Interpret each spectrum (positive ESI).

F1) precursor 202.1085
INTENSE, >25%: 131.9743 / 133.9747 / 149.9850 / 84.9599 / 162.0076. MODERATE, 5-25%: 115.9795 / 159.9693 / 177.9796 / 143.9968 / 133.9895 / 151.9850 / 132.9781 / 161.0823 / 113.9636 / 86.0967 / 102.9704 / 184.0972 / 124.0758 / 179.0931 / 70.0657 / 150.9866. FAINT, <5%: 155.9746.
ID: Best ion formula, uncertain: C9H16NO4+. A better scan would help confirm this. Some main peaks are unassigned, so the spectrum may be mixed. It comes off at 32 s.

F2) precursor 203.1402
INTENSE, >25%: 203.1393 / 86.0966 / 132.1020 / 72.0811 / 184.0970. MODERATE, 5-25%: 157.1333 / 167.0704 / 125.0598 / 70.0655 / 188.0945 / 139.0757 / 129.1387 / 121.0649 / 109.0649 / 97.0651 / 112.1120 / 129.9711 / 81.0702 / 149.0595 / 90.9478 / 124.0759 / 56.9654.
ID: Ion C9H19N2O3+, likely [M+H]+ of C9H18N2O3; structure open. A better scan would help confirm this. Confidence 0.85. It comes off at 33 s.
Fragment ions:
- m/z 70.0655 C4H8N+ (loss of C5H11NO3)
- m/z 72.0811 C4H10N+ (loss of C5H9NO3)
- m/z 81.0702 C6H9+ (loss of C3H10N2O3)
- m/z 86.0966 C5H12N+ (loss of C4H7NO3)
- m/z 97.0651 C6H9O+ (loss of C3H10N2O2)
- m/z 109.0649 C7H9O+ (loss of C2H10N2O2)
- m/z 112.1120 C7H14N+ (loss of C2H5NO3)
- m/z 121.0649 C8H9O+ (loss of CH10N2O2)
- m/z 124.0759 C7H10NO+ (loss of C2H9NO2)
- m/z 125.0598 C7H9O2+ (loss of C2H10N2O)
- m/z 129.1387 C7H17N2+ (loss of C2H2O3)
- m/z 132.1020 C6H14NO2+ (loss of C3H5NO)
- m/z 139.0757 C8H11O2+ (loss of CH8N2O)
- m/z 157.1333 C8H17N2O+ (loss of CH2O2)
- m/z 203.1393 C9H19N2O3+ (precursor)

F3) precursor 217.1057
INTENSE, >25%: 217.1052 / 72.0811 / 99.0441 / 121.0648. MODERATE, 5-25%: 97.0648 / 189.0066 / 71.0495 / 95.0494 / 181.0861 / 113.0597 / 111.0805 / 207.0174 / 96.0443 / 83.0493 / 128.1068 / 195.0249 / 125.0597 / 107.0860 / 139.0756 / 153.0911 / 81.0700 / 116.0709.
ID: Best ion formula, uncertain: C8H18NaO5+. A better scan would help confirm this. Confidence 0.73. It comes off at 33 s.
Fragment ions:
- m/z 71.0495 C4H7O+ (loss of C4H11NaO4)
- m/z 81.0700 C6H9+ (loss of C2H9NaO5)
- m/z 83.0493 C5H7O+ (loss of C3H11NaO4)
- m/z 95.0494 C6H7O+ (loss of C2H11NaO4)
- m/z 97.0648 C6H9O+ (loss of C2H9NaO4)
- m/z 99.0441 C5H7O2+ (loss of C3H11NaO3)
- m/z 107.0860 C8H11+ (loss of H7NaO5)
- m/z 111.0805 C7H11O+ (loss of CH7NaO4)
- m/z 113.0597 C6H9O2+ (loss of C2H9NaO3)
- m/z 121.0648 C8H9O+ (loss of H9NaO4)
- m/z 125.0597 C7H9O2+ (loss of CH9NaO3)
- m/z 139.0756 C8H11O2+ (loss of H7NaO3)
- m/z 217.1052 C8H18NaO5+ (precursor)

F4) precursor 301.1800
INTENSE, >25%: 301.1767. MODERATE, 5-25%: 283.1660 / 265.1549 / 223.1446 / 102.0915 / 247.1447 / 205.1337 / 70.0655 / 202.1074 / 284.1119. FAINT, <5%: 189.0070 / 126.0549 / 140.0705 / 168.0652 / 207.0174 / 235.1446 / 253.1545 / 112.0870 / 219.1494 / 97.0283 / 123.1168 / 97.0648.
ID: Small ions: 123.1168 C9H15+, 112.0870 C5H10N3+, 102.0915 C5H12NO+, 70.0655 C4H8N+. It comes off at 34 s.

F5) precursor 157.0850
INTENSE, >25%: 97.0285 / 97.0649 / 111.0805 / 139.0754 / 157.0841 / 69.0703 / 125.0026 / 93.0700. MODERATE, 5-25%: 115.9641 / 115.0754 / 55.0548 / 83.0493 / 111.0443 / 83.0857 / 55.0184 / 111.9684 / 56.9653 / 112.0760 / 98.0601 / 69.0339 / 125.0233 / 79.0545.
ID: Losses from the precursor: H2O to 139.0754, CH2O2 to 111.0805, C2H4O2 to 97.0649, CH2O2 + H2O to 93.0700. Small ions: 115.0754 C6H11O2+, 112.0760 C6H10NO+, 111.0805 C7H11O+, 111.0443 C6H7O2+, 98.0601 C5H8NO+, 97.0649 C6H9O+, 97.0285 C5H5O2+, 93.0700 C7H9+, 83.0857 C6H11+, 83.0493 C5H7O+, 79.0545 C6H7+, 69.0703 C5H9+, 69.0339 C4H5O+, 55.0548 C4H7+, 55.0184 C3H3O+. It comes off at 34 s.

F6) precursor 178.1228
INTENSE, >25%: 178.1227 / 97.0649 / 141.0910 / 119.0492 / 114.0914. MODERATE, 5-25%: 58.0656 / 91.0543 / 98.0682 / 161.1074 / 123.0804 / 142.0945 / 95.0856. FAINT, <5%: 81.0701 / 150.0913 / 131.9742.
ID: Tentatively trimethyl(phenacyl)azanium, C[N+](C)(C)CC(=O)c1ccccc1 (C11H16NO, [M]+). Confidence 0.67. It comes off at 35 s.
Fragment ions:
- m/z 58.0656 C3H8N+ (loss of C8H8O)
- m/z 81.0701 C6H9+ (loss of C5H7NO)
- m/z 91.0543 C7H7+ (loss of C4H9NO)
- m/z 95.0856 C7H11+ (loss of C4H5NO)
- m/z 97.0649 C6H9O+ (loss of C5H7N)
- m/z 114.0914 C6H12NO+ (loss of C5H4)
- m/z 119.0492 C8H7O+ (loss of C3H9N)
- m/z 150.0913 C9H12NO+ (loss of C2H4)
- m/z 178.1227 C11H16NO+ (precursor)
Ranked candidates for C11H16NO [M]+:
- 0.67 trimethyl(phenacyl)azanium, C[N+](C)(C)CC(=O)c1ccccc1
- 0.33 not listed

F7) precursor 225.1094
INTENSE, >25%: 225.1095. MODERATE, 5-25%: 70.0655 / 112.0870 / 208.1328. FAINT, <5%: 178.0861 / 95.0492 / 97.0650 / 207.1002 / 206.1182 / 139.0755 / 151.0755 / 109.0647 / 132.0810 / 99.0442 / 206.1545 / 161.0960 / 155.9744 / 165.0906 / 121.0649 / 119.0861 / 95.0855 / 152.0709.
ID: Losses from the precursor: H2O to 207.1002. Small ions: 152.0709 C8H10NO2+, 132.0810 C9H10N+, 112.0870 C5H10N3+, 99.0442 C5H7O2+, 97.0650 C6H9O+, 95.0855 C7H11+. It comes off at 35 s.

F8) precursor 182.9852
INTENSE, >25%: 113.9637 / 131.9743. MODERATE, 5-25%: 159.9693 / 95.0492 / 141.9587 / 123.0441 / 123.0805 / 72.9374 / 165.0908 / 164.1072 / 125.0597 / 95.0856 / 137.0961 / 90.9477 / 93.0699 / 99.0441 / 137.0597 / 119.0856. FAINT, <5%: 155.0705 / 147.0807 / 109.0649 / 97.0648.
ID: Likely iron adduct ion: FeC5H7N2O2+. A better scan would help confirm this. Confidence 0.92. It comes off at 36 s.

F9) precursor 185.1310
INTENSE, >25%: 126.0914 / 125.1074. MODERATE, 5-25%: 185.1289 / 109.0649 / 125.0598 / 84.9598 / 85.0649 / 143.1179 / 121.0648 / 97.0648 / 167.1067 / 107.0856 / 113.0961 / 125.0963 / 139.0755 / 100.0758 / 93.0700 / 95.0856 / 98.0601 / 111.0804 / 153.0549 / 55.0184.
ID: Ion C9H17N2O2+, likely [M+H]+ of C9H16N2O2; structure open. Confidence 0.87. It comes off at 36 s.
Fragment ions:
- m/z 55.0184 C3H3O+ (loss of C6H14N2O)
- m/z 85.0649 C5H9O+ (loss of C4H8N2O)
- m/z 93.0700 C7H9+ (loss of C2H8N2O2)
- m/z 95.0856 C7H11+ (loss of C2H6N2O2)
- m/z 97.0648 C6H9O+ (loss of C3H8N2O)
- m/z 98.0601 C5H8NO+ (loss of C4H9NO)
- m/z 100.0758 C5H10NO+ (loss of C4H7NO)
- m/z 107.0856 C8H11+ (loss of CH6N2O2)
- m/z 109.0649 C7H9O+ (loss of C2H8N2O)
- m/z 111.0804 C7H11O+ (loss of C2H6N2O)
- m/z 113.0961 C7H13O+ (loss of C2H4N2O)
- m/z 121.0648 C8H9O+ (loss of CH8N2O)
- m/z 125.0598 C7H9O2+ (loss of C2H8N2)
- m/z 126.0914 C7H12NO+ (loss of C2H5NO)
- m/z 139.0755 C8H11O2+ (loss of CH6N2)
- m/z 143.1179 C7H15N2O+ (loss of C2H2O)
- m/z 185.1289 C9H17N2O2+ (precursor)

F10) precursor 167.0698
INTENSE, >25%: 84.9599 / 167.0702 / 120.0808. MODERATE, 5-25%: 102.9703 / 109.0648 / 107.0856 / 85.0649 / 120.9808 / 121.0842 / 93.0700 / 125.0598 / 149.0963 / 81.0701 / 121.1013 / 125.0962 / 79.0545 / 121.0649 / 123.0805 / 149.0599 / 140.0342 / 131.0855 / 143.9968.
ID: Small ions: 125.0598 C7H9O2+, 121.0649 C8H9O+, 109.0648 C7H9O+, 107.0856 C8H11+, 93.0700 C7H9+, 85.0649 C5H9O+, 81.0701 C6H9+, 79.0545 C6H7+. It comes off at 37 s.

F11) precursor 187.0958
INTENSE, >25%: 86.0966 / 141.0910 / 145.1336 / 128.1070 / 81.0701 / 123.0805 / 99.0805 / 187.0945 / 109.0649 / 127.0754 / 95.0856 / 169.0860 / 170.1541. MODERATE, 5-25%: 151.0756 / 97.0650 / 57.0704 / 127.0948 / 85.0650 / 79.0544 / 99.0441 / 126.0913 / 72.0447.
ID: Losses from the precursor: H2O to 169.0860, 2 H2O to 151.0756, CH2O2 to 141.0910, C2H4O2 to 127.0754. Small ions: 109.0649 C7H9O+, 99.0805 C6H11O+, 99.0441 C5H7O2+, 97.0650 C6H9O+, 95.0856 C7H11+, 85.0650 C5H9O+, 81.0701 C6H9+, 79.0544 C6H7+, 57.0704 C4H9+. It comes off at 38 s.

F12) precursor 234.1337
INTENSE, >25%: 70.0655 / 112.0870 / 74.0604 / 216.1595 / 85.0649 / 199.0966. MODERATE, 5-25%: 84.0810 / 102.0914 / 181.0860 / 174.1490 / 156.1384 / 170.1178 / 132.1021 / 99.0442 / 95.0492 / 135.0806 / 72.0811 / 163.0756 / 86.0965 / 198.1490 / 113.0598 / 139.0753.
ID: Best ion formula, uncertain: C10H20NO5+. A better scan would help confirm this. Confidence 0.75. It comes off at 38 s.
Fragment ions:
- m/z 85.0649 C5H9O+ (loss of C5H11NO4)
- m/z 95.0492 C6H7O+ (loss of C4H13NO4)
- m/z 99.0442 C5H7O2+ (loss of C5H13NO3)
- m/z 113.0598 C6H9O2+ (loss of C4H11NO3)
- m/z 135.0806 C9H11O+ (loss of CH9NO4)
- m/z 139.0753 C8H11O2+ (loss of C2H9NO3)
- m/z 156.1384 C9H18NO+ (loss of CH2O4)
- m/z 163.0756 C10H11O2+ (loss of H9NO3)
- m/z 170.1178 C9H16NO2+ (loss of CH2O2 + H2O)
- m/z 181.0860 C10H13O3+ (loss of 2 H2O + NH3)
- m/z 199.0966 C10H15O4+ (loss of H2O + NH3)

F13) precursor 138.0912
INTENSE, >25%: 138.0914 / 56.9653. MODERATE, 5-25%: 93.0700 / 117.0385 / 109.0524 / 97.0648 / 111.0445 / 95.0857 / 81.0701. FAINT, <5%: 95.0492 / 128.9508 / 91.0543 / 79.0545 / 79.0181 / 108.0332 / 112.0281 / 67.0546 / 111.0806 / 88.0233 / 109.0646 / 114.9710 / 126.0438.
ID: Ion C8H12NO+, likely [M+H]+ of C8H11NO; structure open. It comes off at 38 s.

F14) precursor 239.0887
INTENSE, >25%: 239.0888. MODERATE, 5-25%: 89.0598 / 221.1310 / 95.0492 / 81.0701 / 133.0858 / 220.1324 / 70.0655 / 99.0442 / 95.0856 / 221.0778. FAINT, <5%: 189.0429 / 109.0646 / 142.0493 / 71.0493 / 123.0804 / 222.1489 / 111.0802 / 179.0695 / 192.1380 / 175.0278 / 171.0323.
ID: Losses from the precursor: H2O to 221.0778. Small ions: 99.0442 C5H7O2+, 95.0856 C7H11+, 95.0492 C6H7O+, 89.0598 C4H9O2+, 81.0701 C6H9+, 71.0493 C4H7O+, 70.0655 C4H8N+. It comes off at 39 s.

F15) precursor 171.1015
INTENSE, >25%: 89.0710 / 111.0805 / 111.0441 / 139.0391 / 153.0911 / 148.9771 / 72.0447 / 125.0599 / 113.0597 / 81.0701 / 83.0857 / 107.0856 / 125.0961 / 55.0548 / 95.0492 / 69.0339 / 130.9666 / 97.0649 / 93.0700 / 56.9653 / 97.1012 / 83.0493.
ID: Ion C9H15O3+, likely [M+H]+ of C9H14O3; structure open. Confidence 0.88. It comes off at 40 s.
Fragment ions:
- m/z 55.0548 C4H7+ (loss of C5H8O3)
- m/z 69.0339 C4H5O+ (loss of C5H10O2)
- m/z 81.0701 C6H9+ (loss of C3H6O3)
- m/z 83.0493 C5H7O+ (loss of C4H8O2)
- m/z 83.0857 C6H11+ (loss of C3H4O3)
- m/z 93.0700 C7H9+ (loss of C2H6O3)
- m/z 95.0492 C6H7O+ (loss of C3H8O2)
- m/z 97.0649 C6H9O+ (loss of C3H6O2)
- m/z 97.1012 C7H13+ (loss of C2H2O3)
- m/z 107.0856 C8H11+ (loss of CH2O2 + H2O)
- m/z 111.0441 C6H7O2+ (loss of C3H8O)
- m/z 111.0805 C7H11O+ (loss of C2H4O2)
- m/z 113.0597 C6H9O2+ (loss of C3H6O)
- m/z 125.0599 C7H9O2+ (loss of C2H6O)
- m/z 153.0911 C9H13O2+ (loss of H2O)
Ranked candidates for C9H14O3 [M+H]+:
- 0.13 4-hydroxybut-2-enyl 2-methylbut-2-enoate, CC=C(C)C(=O)OCC=CCO
- 0.87 not listed

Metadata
Organism or sample type: Homo sapiens
Instrument: Q Exactive
Preparation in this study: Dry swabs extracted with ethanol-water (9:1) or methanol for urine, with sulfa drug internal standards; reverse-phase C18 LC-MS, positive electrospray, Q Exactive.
Run details: extract: ethanol-water (9:1); method: C18 positive ESI, Q Exactive; material: feces; clinical group: healthy
Study: Amerindians UrbanizationGradient
MassIVE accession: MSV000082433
